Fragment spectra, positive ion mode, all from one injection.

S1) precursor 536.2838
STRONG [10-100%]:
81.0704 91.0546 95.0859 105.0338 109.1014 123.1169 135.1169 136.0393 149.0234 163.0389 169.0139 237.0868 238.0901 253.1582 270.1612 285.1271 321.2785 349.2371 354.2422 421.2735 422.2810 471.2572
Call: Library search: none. No confident formula. Fragments with one fitting formula: 135.1169 C10H15+, 123.1169 C9H15+, 109.1014 C8H13+, 95.0859 C7H11+, 91.0546 C7H7+, 81.0704 C6H9+. Often a marker: 91.0546 (benzyl or tropylium); isomers are possible. Retention time: 431 s.

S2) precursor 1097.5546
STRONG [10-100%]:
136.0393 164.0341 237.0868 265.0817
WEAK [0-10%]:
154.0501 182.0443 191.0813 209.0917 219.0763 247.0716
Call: [2M+H]+ of C28H40N2O9; best candidate, uncertain: Antimycin A, CCCCCCC1C(=O)OC(C)C(NC(=O)c2cccc(NC=O)c2O)C(=O)OC(C)C1OC(=O)CC(C)C. Another ion of the same compound would help confirm this. Estimated probability 0.66. Retention time: 420 s.
Annotated peaks: m/z 136.0393 C7H6NO2+; m/z 164.0341 C8H6NO3+; m/z 191.0813 C10H11N2O2+; m/z 237.0868 C11H13N2O4+; m/z 265.0817 C12H13N2O5+

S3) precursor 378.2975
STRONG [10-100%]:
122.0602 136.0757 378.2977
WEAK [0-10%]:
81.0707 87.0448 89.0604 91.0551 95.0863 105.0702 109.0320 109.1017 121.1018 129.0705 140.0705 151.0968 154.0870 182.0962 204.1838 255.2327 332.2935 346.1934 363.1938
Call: C21H41NNaO3+; most likely C21H41NO3 as [M+Na]+. No structure assigned. Another ion of the same compound would help confirm this. Estimated probability 0.85. Retention time: 428 s.
Annotated peaks: m/z 81.0707 C6H9+; m/z 87.0448 C4H7O2+; m/z 91.0551 C7H7+; m/z 95.0863 C7H11+; m/z 105.0702 C8H9+; m/z 109.1017 C8H13+; m/z 121.1018 C9H13+; m/z 122.0602 C7H8NO+; m/z 129.0705 C10H9+; m/z 136.0757 C8H10NO+; m/z 140.0705 C7H10NO2+; m/z 154.0870 C8H12NO2+; m/z 255.2327 C16H31O2+; m/z 332.2935 C20H39NNaO+; m/z 378.2977 C21H41NNaO3+ (precursor)

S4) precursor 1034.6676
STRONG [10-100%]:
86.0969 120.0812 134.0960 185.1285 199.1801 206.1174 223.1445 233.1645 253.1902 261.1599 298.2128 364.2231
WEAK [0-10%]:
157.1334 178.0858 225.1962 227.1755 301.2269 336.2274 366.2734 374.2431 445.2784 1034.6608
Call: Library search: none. No confident formula. Fragments with one fitting formula: 157.1334 C8H17N2O+, 134.0960 C9H12N+, 120.0812 C8H10N+, 86.0969 C5H12N+. Often a marker: 86.0969 (leucine or isoleucine immonium); isomers are possible. Retention time: 413 s.

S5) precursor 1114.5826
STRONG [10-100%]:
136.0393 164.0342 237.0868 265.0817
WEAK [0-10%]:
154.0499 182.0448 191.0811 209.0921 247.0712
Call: Likely Antimycin A, CCCCCCC1C(=O)OC(C)C(NC(=O)c2cccc(NC=O)c2O)C(=O)OC(C)C1OC(=O)CC(C)C or a close isomer (C28H40N2O9, [2M+NH4]+). Another ion of the same compound would help confirm this. Estimated probability 0.87. Retention time: 422 s.
Annotated peaks: m/z 136.0393 C7H6NO2+; m/z 164.0342 C8H6NO3+; m/z 237.0868 C11H13N2O4+; m/z 265.0817 C12H13N2O5+

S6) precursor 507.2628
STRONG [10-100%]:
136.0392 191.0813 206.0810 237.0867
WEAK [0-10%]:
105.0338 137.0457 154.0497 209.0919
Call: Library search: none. Formula candidates: C25H39N4O5S+, score 0.10. Fragments with one fitting formula: 154.0497 C7H8NO3+. Retention time: 417 s.

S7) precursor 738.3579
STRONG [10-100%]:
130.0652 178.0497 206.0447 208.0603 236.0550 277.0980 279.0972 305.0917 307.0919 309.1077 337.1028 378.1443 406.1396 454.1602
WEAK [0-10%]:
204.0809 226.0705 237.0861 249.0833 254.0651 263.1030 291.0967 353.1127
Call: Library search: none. No confident formula. Fragments with one fitting formula: 130.0652 C9H8N+. Retention time: 410 s.

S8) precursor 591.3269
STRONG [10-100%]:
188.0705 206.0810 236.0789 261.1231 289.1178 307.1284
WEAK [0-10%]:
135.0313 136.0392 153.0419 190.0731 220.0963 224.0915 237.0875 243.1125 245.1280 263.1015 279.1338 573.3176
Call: [M+H]+ of C31H46N2O9, probably CCCC1CC(OC)CC(C)CC2CC(OC(=O)C=CCCc3coc(C=CCNC(=O)OC)n3)CC(CC(=O)O1)O2. Class: Azoles. Estimated probability 0.71. Retention time: 426 s.
Structure candidates for C31H46N2O9 [M+H]+, most likely first: CCCC1CC(OC)CC(C)CC2CC(OC(=O)C=CCCc3coc(C=CCNC(=O)OC)n3)CC(CC(=O)O1)O2 0.71; other 0.29
Annotated peaks: m/z 136.0392 C7H6NO2+; m/z 188.0705 C11H10NO2+; m/z 206.0810 C11H12NO3+; m/z 224.0915 C11H14NO4+; m/z 236.0789 C11H12N2O4+•; m/z 243.1125 C14H15N2O2+; m/z 245.1280 C14H17N2O2+; m/z 261.1231 C14H17N2O3+; m/z 279.1338 C14H19N2O4+; m/z 289.1178 C15H17N2O4+; m/z 307.1284 C15H19N2O5+

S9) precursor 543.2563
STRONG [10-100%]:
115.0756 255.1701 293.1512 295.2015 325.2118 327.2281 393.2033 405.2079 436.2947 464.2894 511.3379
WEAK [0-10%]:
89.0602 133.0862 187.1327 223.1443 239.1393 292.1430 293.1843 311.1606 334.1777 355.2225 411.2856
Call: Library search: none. No confident formula. Fragments with one fitting formula: 115.0756 C6H11O2+, 89.0602 C4H9O2+. Retention time: 430 s.

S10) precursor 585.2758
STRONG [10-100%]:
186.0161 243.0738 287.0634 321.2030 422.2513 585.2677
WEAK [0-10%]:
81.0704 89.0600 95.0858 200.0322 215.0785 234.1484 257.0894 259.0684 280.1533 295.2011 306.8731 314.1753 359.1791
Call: [M+Na]+ of C29H42N2O9; a weak lead is CCCCCCCC1C(=O)OC(C)C(NC(=O)c2cccc(NC=O)c2O)C(=O)OC(C)C1OC(=O)CC(C)C or something close to it. Class: Benzene and substituted derivatives. Estimated probability 0.52. Retention time: 427 s.
Structure candidates for C29H42N2O9 [M+Na]+, most likely first: CCCCCCCC1C(=O)OC(C)C(NC(=O)c2cccc(NC=O)c2O)C(=O)OC(C)C1OC(=O)CC(C)C 0.06; Antimycin A15, CCCCCCC1C(=O)OC(C)C(NC(=O)c2cccc(NC=O)c2O)C(=O)OC(C)C1OC(=O)CCC(C)C 0.06; CCCCCCC1C(=O)OC(C)C(NC(=O)c2cccc(NC=O)c2O)C(=O)OC(C)C1OC(=O)CCCCC 0.04; other 0.84
Annotated peaks: m/z 186.0161 C8H5NNaO3+; m/z 215.0785 C10H12N2NaO2+; m/z 243.0738 C11H12N2NaO3+; m/z 257.0894 C12H14N2NaO3+; m/z 259.0684 C11H12N2NaO4+; m/z 280.1533 C15H22NO4+; m/z 287.0634 C12H12N2NaO5+; m/z 295.2011 C16H27N2O3+; m/z 422.2513 C21H37NNaO6+

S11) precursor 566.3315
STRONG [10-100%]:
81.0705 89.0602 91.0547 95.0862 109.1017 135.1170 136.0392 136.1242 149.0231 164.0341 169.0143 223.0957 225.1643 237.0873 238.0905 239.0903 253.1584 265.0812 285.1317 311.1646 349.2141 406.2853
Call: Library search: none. No confident formula. Fragments with one fitting formula: 135.1170 C10H15+, 109.1017 C8H13+, 91.0547 C7H7+, 89.0602 C4H9O2+. Often a marker: 91.0547 (benzyl or tropylium), 89.0602 (polyethylene glycol unit); isomers are possible. Retention time: 428 s.

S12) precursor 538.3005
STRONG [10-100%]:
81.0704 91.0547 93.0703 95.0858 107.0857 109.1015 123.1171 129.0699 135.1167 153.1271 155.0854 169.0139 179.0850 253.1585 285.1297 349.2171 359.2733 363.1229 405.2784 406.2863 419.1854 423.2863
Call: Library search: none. No confident formula. Fragments with one fitting formula: 155.0854 C12H11+, 153.1271 C10H17O+, 135.1167 C10H15+, 129.0699 C10H9+, 123.1171 C9H15+, 109.1015 C8H13+, 107.0857 C8H11+, 95.0858 C7H11+, 93.0703 C7H9+, 91.0547 C7H7+, 81.0704 C6H9+. Often a marker: 91.0547 (benzyl or tropylium); isomers are possible. Retention time: 423 s.

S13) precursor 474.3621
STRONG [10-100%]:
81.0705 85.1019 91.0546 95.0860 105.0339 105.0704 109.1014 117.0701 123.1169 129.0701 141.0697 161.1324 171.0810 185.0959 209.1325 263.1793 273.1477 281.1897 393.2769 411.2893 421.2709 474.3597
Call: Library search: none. No confident formula. Fragments with one fitting formula: 161.1324 C12H17+, 141.0697 C11H9+, 129.0701 C10H9+, 123.1169 C9H15+, 117.0701 C9H9+, 109.1014 C8H13+, 105.0704 C8H9+, 95.0860 C7H11+, 91.0546 C7H7+. Often a marker: 91.0546 (benzyl or tropylium); isomers are possible. Retention time: 415 s.

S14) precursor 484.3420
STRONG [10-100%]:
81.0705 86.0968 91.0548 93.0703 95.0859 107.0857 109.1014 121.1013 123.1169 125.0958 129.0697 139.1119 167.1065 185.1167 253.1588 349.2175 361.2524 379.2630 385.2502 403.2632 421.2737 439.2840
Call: Best ion formula, uncertain: C30H46NO4+. Estimated probability 0.83. Retention time: 431 s.
Annotated peaks: m/z 81.0705 C6H9+; m/z 86.0968 C5H12N+; m/z 91.0548 C7H7+; m/z 93.0703 C7H9+; m/z 95.0859 C7H11+; m/z 107.0857 C8H11+; m/z 109.1014 C8H13+; m/z 121.1013 C9H13+; m/z 123.1169 C9H15+; m/z 125.0958 C8H13O+; m/z 129.0697 C10H9+; m/z 139.1119 C9H15O+; m/z 167.1065 C10H15O2+; m/z 185.1167 C10H17O3+; m/z 253.1588 C18H21O+; m/z 379.2630 C26H35O2+; m/z 403.2632 C28H35O2+; m/z 421.2737 C28H37O3+; m/z 439.2840 C28H39O4+

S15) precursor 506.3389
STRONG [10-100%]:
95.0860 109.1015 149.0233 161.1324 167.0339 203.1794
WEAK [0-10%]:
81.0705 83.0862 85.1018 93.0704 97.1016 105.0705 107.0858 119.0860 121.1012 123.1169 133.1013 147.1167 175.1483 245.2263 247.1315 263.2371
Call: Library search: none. Formula candidates: C29H49NO4P+, score 0.20. Fragments with one fitting formula: 161.1324 C12H17+, 147.1167 C11H15+, 133.1013 C10H13+, 123.1169 C9H15+, 109.1015 C8H13+, 107.0858 C8H11+, 95.0860 C7H11+. Retention time: 428 s.

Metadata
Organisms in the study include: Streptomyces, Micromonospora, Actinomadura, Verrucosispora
Acquired on: Q Exactive
Medium: medium A1
Time: 7 days
Strain: PTE-040
Material: bacterial culture crude extract
Method: Q Exactive, C18, positive mode
Extract: ethyl acetate
Dataset: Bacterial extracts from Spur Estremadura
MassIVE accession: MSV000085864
